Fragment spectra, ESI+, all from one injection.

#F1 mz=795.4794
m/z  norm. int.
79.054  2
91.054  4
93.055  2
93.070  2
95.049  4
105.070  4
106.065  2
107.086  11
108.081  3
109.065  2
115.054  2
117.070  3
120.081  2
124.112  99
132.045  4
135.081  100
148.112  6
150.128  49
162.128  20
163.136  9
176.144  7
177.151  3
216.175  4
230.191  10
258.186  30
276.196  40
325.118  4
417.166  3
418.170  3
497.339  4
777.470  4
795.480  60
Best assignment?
By mass alone: 162.128 C11H16N+, 150.128 C10H16N+, 148.112 C10H14N+, 135.081 C9H11O+, 124.112 C8H14N+, 107.086 C8H11+. Eluted at 7.4 min.

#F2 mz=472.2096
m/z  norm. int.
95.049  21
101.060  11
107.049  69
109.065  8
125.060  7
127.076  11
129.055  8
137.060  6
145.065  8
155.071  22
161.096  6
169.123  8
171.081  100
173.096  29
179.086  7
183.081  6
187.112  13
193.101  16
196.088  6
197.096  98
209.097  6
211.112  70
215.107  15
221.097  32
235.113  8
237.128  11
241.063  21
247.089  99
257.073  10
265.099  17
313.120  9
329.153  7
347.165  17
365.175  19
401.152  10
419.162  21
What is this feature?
Best ion formula, uncertain: C23H35ClNO7+. Eluted at 7.5 min.
Fragment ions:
- 95.049 = C6H7O+
- 101.060 = C5H9O2+
- 107.049 = C7H7O+
- 109.065 = C7H9O+
- 125.060 = C7H9O2+
- 127.076 = C7H11O2+
- 129.055 = C6H9O3+
- 137.060 = C8H9O2+
- 145.065 = C10H9O+
- 155.071 = C8H11O3+
- 161.096 = C11H13O+
- 169.123 = C10H17O2+
- 171.081 = C12H11O+
- 173.096 = C12H13O+
- 179.086 = C14H11+
- 183.081 = C13H11O+
- 187.112 = C13H15O+
- 193.101 = C15H13+
- 196.088 = C11H15ClN+
- 197.096 = C14H13O+
- 211.112 = C15H15O+
- 215.107 = C14H15O2+
- 221.097 = C16H13O+
- 235.113 = C17H15O+
- 237.128 = C17H17O+
- 241.063 = C12H14ClO3+
- 247.089 = C15H16ClO+
- 257.073 = C16H14ClO+
- 265.099 = C15H18ClO2+
- 313.120 = C16H22ClO4+
- 347.165 = C20H26ClNO2+•
- 365.175 = C20H28ClNO3+•
- 401.152 = C23H26ClO4+ (H9NO3 lost)
- 419.162 = C23H28ClO5+ (2 H2O + NH3 lost)

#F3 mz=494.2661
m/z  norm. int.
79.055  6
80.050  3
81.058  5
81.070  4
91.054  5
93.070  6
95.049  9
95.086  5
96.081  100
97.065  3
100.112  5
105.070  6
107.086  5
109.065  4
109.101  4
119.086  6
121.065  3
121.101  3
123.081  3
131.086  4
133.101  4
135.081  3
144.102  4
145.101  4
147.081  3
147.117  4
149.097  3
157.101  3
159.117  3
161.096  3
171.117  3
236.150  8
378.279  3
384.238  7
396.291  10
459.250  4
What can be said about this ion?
By mass alone: 119.086 C9H11+, 105.070 C8H9+, 96.081 C6H10N+, 95.049 C6H7O+, 93.070 C7H9+, 91.054 C7H7+, 79.055 C6H7+. Candidate ion formulas, none certain: C26H41NO6P+ 0.13. Eluted at 7.5 min.

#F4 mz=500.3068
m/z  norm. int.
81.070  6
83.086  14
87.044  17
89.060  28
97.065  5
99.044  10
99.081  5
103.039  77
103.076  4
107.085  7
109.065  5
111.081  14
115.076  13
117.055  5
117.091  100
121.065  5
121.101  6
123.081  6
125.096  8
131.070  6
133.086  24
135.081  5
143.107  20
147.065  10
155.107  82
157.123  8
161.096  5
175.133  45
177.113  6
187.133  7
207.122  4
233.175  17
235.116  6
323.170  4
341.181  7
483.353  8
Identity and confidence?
C22H46NO11+; most likely C22H42O11 as [M+NH4]+. No structure assigned. Eluted at 7.6 min.
Fragment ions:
- 81.070 = C6H9+
- 83.086 = C6H11+
- 87.044 = C4H7O2+
- 89.060 = C4H9O2+
- 97.065 = C6H9O+
- 99.044 = C5H7O2+
- 99.081 = C6H11O+
- 103.039 = C4H7O3+
- 103.076 = C5H11O2+
- 107.085 = C8H11+
- 109.065 = C7H9O+
- 111.081 = C7H11O+
- 115.076 = C6H11O2+
- 117.055 = C5H9O3+
- 117.091 = C6H13O2+
- 121.065 = C8H9O+
- 121.101 = C9H13+
- 123.081 = C8H11O+
- 125.096 = C8H13O+
- 131.070 = C6H11O3+
- 133.086 = C6H13O3+
- 135.081 = C9H11O+
- 143.107 = C8H15O2+
- 147.065 = C6H11O4+
- 155.107 = C9H15O2+
- 157.123 = C9H17O2+
- 161.096 = C11H13O+
- 175.133 = C9H19O3+
- 177.113 = C8H17O4+
- 187.133 = C10H19O3+
- 207.122 = C9H19O5+
- 233.175 = C12H25O4+
- 323.170 = C14H27O8+
- 341.181 = C14H29O9+

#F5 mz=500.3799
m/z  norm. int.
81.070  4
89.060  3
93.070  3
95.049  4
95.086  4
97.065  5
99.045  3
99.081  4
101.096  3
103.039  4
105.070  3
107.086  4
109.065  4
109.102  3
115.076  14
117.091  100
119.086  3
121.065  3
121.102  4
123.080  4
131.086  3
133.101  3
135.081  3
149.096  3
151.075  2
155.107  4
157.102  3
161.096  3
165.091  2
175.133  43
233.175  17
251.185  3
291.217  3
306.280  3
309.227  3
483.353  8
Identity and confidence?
Likely PPG (8), CC(O)COC(C)COC(C)COC(C)COC(C)COC(C)COC(C)COC(C)CO (C24H50O9, [M+NH4]+). Likely class: Organooxygen compounds. Eluted at 7.6 min.
Possible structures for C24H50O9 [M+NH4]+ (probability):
- PPG (8), CC(O)COC(C)COC(C)COC(C)COC(C)COC(C)COC(C)COC(C)CO (74%)
- OCCCOCCCOCCCOCCCOCCCOCCCOCCCOCCCO (5%)
- CC(O)COC(C)COC(C)COC(C)COCC(C)OCC(C)OCC(C)OCC(C)O (4%)
- something else (17%)
Fragment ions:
- 97.065 = C6H9O+
- 99.081 = C6H11O+
- 103.039 = C4H7O3+
- 115.076 = C6H11O2+
- 117.091 = C6H13O2+
- 175.133 = C9H19O3+
- 233.175 = C12H25O4+
- 483.353 = C24H51O9+ (NH3 lost)

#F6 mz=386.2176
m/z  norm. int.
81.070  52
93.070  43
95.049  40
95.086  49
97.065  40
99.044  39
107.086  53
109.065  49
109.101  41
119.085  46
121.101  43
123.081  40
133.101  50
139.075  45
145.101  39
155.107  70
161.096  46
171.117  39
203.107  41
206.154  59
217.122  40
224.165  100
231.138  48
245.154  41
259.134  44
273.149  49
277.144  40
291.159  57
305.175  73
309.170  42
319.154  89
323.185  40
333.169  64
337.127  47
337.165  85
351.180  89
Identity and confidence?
C19H32NO7+; most likely C19H31NO7 as [M+H]+. No structure assigned. Eluted at 7.7 min.
Fragment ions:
- 81.070 = C6H9+
- 93.070 = C7H9+
- 95.049 = C6H7O+
- 95.086 = C7H11+
- 97.065 = C6H9O+
- 99.044 = C5H7O2+
- 107.086 = C8H11+
- 109.065 = C7H9O+
- 109.101 = C8H13+
- 119.085 = C9H11+
- 121.101 = C9H13+
- 123.081 = C8H11O+
- 133.101 = C10H13+
- 139.075 = C8H11O2+
- 145.101 = C11H13+
- 155.107 = C9H15O2+
- 161.096 = C11H13O+
- 171.117 = C13H15+
- 203.107 = C13H15O2+
- 206.154 = C13H20NO+
- 224.165 = C13H22NO2+
- 245.154 = C16H21O2+
- 259.134 = C16H19O3+
- 273.149 = C17H21O3+
- 277.144 = C16H21O4+
- 291.159 = C17H23O4+ (C2H9NO3 lost)
- 305.175 = C18H25O4+ (CH7NO3 lost)
- 309.170 = C17H25O5+ (C2H7NO2 lost)
- 319.154 = C18H23O5+ (CH9NO2 lost)
- 323.185 = C18H27O5+ (CH5NO2 lost)
- 337.165 = C18H25O6+ (CH7NO lost)
- 351.180 = C19H27O6+ (H2O + NH3 lost)

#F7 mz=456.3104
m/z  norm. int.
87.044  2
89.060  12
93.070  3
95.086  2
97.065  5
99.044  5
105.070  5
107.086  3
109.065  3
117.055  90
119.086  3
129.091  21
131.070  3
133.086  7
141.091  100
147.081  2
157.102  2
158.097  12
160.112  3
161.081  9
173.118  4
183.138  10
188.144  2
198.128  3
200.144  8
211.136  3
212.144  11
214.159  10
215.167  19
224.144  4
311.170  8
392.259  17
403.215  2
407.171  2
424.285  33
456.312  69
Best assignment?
Best ion formula, uncertain: C28H42NO4+. A better scan would help confirm this. Eluted at 7.7 min.
Fragment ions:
- 97.065 = C6H9O+
- 99.044 = C5H7O2+
- 105.070 = C8H9+
- 117.055 = C5H9O3+
- 129.091 = C7H13O2+
- 141.091 = C8H13O2+
- 158.097 = C11H12N+
- 161.081 = C7H13O4+
- 173.118 = C9H17O3+
- 183.138 = C11H19O2+
- 200.144 = C14H18N+
- 212.144 = C15H18N+
- 214.159 = C15H20N+
- 215.167 = C15H21N+•
- 224.144 = C16H18N+
- 392.259 = C26H34NO2+ (C2H8O2 lost)
- 424.285 = C27H38NO3+ (CH4O lost)
- 456.312 = C28H42NO4+ (precursor)

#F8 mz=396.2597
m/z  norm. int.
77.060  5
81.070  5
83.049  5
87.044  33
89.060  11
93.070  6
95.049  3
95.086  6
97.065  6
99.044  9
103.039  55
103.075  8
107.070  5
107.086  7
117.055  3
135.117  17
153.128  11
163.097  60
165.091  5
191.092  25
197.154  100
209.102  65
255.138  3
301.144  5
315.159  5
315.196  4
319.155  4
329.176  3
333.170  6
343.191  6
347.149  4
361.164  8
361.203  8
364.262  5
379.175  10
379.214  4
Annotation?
C18H38NO8+; most likely C18H34O8 as [M+NH4]+. No structure assigned. Eluted at 7.7 min.
Fragment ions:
- 77.060 = C3H9O2+
- 81.070 = C6H9+
- 83.049 = C5H7O+
- 87.044 = C4H7O2+
- 89.060 = C4H9O2+
- 93.070 = C7H9+
- 95.086 = C7H11+
- 97.065 = C6H9O+
- 99.044 = C5H7O2+
- 103.039 = C4H7O3+
- 103.075 = C5H11O2+
- 107.070 = C4H11O3+
- 107.086 = C8H11+
- 135.117 = C10H15+
- 153.128 = C10H17O+
- 163.097 = C7H15O4+
- 165.091 = C10H13O2+
- 191.092 = C8H15O5+
- 197.154 = C12H21O2+
- 209.102 = C8H17O6+

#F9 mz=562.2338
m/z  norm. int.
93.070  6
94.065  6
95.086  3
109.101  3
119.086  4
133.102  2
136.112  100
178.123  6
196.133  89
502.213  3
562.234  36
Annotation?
Candidate ion formulas, none certain: C21H40NO16+ 0.57; C34H32N3O5+ 0.15. Under C21H40NO16+: peaks explained: 196.133 C11H18NO2+, 178.123 C11H16NO+, 136.112 C9H14N+, 94.065 C6H8N+, 93.070 C7H9+. Eluted at 7.8 min.

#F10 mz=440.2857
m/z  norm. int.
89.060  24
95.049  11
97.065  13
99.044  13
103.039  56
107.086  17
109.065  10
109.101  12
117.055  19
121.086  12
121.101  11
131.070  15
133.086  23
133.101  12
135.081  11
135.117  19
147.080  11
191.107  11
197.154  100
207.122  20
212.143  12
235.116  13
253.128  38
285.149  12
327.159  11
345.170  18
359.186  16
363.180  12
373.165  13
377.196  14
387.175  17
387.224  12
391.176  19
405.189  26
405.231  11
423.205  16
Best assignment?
C20H42NO9+; most likely C20H38O9 as [M+NH4]+. No structure assigned. A better scan would help confirm this. Eluted at 7.8 min.
Fragment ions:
- 89.060 = C4H9O2+
- 95.049 = C6H7O+
- 97.065 = C6H9O+
- 99.044 = C5H7O2+
- 103.039 = C4H7O3+
- 107.086 = C8H11+
- 109.065 = C7H9O+
- 109.101 = C8H13+
- 117.055 = C5H9O3+
- 121.086 = C5H13O3+
- 121.101 = C9H13+
- 131.070 = C6H11O3+
- 133.086 = C6H13O3+
- 133.101 = C10H13+
- 135.081 = C9H11O+
- 135.117 = C10H15+
- 147.080 = C10H11O+
- 191.107 = C12H15O2+
- 197.154 = C12H21O2+
- 207.122 = C9H19O5+
- 212.143 = C15H18N+
- 253.128 = C10H21O7+

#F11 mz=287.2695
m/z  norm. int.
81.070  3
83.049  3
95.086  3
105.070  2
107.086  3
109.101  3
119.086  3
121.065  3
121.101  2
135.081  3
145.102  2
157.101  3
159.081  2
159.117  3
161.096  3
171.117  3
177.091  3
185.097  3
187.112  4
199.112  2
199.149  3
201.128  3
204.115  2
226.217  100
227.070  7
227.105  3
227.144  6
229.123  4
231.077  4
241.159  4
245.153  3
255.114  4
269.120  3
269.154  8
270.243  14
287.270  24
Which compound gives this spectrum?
C16H35N2O2+; most likely C16H34N2O2 as [M+H]+. No structure assigned. A better scan would help confirm this. Eluted at 7.8 min.
Possible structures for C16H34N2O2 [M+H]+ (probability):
- N-[2-(2-hydroxyethylamino)ethyl]dodecanamide, CCCCCCCCCCCC(=O)NCCNCCO (21%)
- something else (79%)
Fragment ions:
- 226.217 = C14H28NO+ (C2H7NO lost)
- 270.243 = C16H32NO2+ (NH3 lost)
- 287.270 = C16H35N2O2+ (precursor)

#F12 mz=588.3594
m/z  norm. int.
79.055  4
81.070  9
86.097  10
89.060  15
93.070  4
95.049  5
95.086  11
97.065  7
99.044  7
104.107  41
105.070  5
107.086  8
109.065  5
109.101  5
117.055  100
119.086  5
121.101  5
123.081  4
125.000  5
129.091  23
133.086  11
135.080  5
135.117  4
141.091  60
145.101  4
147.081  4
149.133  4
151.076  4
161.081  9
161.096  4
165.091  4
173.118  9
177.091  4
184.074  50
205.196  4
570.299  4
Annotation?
By mass alone: 173.118 C9H17O3+, 161.081 C7H13O4+, 141.091 C8H13O2+, 135.080 C9H11O+, 133.086 C6H13O3+, 129.091 C7H13O2+, 117.055 C5H9O3+, 109.101 C8H13+, 107.086 C8H11+, 104.107 C5H14NO+, 99.044 C5H7O2+, 97.065 C6H9O+, 95.086 C7H11+, 95.049 C6H7O+, 89.060 C4H9O2+, 86.097 C5H12N+, 81.070 C6H9+. Eluted at 7.8 min.

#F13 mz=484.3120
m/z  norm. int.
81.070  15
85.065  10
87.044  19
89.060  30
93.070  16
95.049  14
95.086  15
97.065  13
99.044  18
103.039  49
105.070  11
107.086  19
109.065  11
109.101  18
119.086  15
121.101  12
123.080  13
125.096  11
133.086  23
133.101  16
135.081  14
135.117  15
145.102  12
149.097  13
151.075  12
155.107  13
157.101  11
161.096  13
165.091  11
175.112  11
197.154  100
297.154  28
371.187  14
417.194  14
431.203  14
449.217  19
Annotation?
Best ion formula, uncertain: C22H46NO10+. Eluted at 7.9 min.
Fragment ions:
- 81.070 = C6H9+
- 85.065 = C5H9O+
- 87.044 = C4H7O2+
- 89.060 = C4H9O2+
- 93.070 = C7H9+
- 95.049 = C6H7O+
- 95.086 = C7H11+
- 97.065 = C6H9O+
- 99.044 = C5H7O2+
- 103.039 = C4H7O3+
- 105.070 = C8H9+
- 107.086 = C8H11+
- 109.065 = C7H9O+
- 109.101 = C8H13+
- 119.086 = C9H11+
- 121.101 = C9H13+
- 123.080 = C8H11O+
- 125.096 = C8H13O+
- 133.086 = C6H13O3+
- 133.101 = C10H13+
- 135.081 = C9H11O+
- 135.117 = C10H15+
- 145.102 = C11H13+
- 149.097 = C10H13O+
- 151.075 = C9H11O2+
- 155.107 = C9H15O2+
- 157.101 = C12H13+
- 161.096 = C11H13O+
- 165.091 = C10H13O2+
- 175.112 = C12H15O+
- 197.154 = C12H21O2+
- 297.154 = C12H25O8+

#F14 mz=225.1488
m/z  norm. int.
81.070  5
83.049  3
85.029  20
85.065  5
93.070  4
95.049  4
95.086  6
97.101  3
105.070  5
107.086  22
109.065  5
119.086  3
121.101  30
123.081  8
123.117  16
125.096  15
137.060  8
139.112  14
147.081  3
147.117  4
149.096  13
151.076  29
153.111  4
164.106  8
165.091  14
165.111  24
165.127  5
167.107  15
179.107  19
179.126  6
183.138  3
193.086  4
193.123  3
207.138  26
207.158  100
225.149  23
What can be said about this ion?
C13H21O3+; most likely C13H20O3 as [M+H]+. No structure assigned. Eluted at 7.9 min.
Fragment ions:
- 81.070 = C6H9+
- 85.029 = C4H5O2+
- 85.065 = C5H9O+
- 95.086 = C7H11+
- 105.070 = C8H9+
- 107.086 = C8H11+
- 109.065 = C7H9O+
- 121.101 = C9H13+
- 123.081 = C8H11O+
- 123.117 = C9H15+
- 125.096 = C8H13O+
- 137.060 = C8H9O2+ (C5H12O lost)
- 139.112 = C9H15O+ (C4H6O2 lost)
- 149.096 = C10H13O+ (C3H8O2 lost)
- 151.076 = C9H11O2+ (C4H10O lost)
- 165.091 = C10H13O2+ (C3H8O lost)
- 165.127 = C11H17O+ (C2H4O2 lost)
- 167.107 = C10H15O2+ (C3H6O lost)
- 179.107 = C11H15O2+ (C2H6O lost)
- 207.138 = C13H19O2+ (H2O lost)
- 225.149 = C13H21O3+ (precursor)

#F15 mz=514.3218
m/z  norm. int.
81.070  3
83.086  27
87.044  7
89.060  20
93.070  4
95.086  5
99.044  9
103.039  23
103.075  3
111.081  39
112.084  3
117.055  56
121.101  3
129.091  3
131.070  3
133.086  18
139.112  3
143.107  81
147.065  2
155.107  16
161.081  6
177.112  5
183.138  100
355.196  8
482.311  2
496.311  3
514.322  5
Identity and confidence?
C23H48NO11+; most likely C23H44O11 as [M+NH4]+. No structure assigned. Likely class: Carboxylic acids and derivatives. A better scan would help confirm this. Eluted at 7.9 min.
Fragment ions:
- 83.086 = C6H11+
- 87.044 = C4H7O2+
- 89.060 = C4H9O2+
- 95.086 = C7H11+
- 99.044 = C5H7O2+
- 103.039 = C4H7O3+
- 111.081 = C7H11O+
- 117.055 = C5H9O3+
- 133.086 = C6H13O3+
- 143.107 = C8H15O2+
- 155.107 = C9H15O2+
- 161.081 = C7H13O4+
- 177.112 = C8H17O4+
- 183.138 = C11H19O2+
- 355.196 = C15H31O9+
- 514.322 = C23H48NO11+ (precursor)

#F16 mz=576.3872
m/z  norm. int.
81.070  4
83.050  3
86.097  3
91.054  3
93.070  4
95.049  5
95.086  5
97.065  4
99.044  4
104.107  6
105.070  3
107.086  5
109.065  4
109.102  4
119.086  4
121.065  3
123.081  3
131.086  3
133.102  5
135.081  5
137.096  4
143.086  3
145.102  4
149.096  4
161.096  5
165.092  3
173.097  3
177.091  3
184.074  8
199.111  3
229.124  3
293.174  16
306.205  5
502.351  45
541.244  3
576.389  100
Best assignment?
C31H55NNaO7+; most likely C31H55NO7 as [M+Na]+. No structure assigned. Eluted at 7.9 min.
Fragment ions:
- 81.070 = C6H9+
- 83.050 = C5H7O+
- 86.097 = C5H12N+
- 91.054 = C7H7+
- 93.070 = C7H9+
- 95.049 = C6H7O+
- 95.086 = C7H11+
- 97.065 = C6H9O+
- 99.044 = C5H7O2+
- 104.107 = C5H14NO+
- 105.070 = C8H9+
- 107.086 = C8H11+
- 109.065 = C7H9O+
- 109.102 = C8H13+
- 119.086 = C9H11+
- 121.065 = C8H9O+
- 123.081 = C8H11O+
- 131.086 = C10H11+
- 133.102 = C10H13+
- 135.081 = C9H11O+
- 137.096 = C9H13O+
- 143.086 = C11H11+
- 145.102 = C11H13+
- 149.096 = C10H13O+
- 161.096 = C11H13O+
- 165.092 = C10H13O2+
- 173.097 = C12H13O+
- 177.091 = C11H13O2+
- 184.074 = C10H11NNaO+
- 199.111 = C14H15O+
- 306.205 = C16H29NNaO3+
- 502.351 = C28H49NNaO5+ (C3H6O2 lost)
- 576.389 = C31H55NNaO7+ (precursor)

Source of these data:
Source given for the study: Ocean Environmental Samples
Instrument: Q Exactive
Run details: method: Q Exactive
Study: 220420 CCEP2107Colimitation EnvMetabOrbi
Tags: Ocean
MassIVE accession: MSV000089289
